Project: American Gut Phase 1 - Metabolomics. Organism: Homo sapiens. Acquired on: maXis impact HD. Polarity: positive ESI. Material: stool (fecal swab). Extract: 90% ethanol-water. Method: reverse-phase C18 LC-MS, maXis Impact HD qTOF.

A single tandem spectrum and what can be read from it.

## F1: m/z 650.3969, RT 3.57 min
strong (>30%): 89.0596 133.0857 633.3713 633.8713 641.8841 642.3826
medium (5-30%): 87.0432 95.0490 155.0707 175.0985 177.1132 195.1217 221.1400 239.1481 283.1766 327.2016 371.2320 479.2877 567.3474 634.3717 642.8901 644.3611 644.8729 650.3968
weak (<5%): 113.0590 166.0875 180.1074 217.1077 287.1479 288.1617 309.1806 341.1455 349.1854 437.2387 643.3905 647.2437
Tentative composition C28H60NO15+. A better scan would help confirm this. Some main peaks are unassigned, so the spectrum may be mixed.
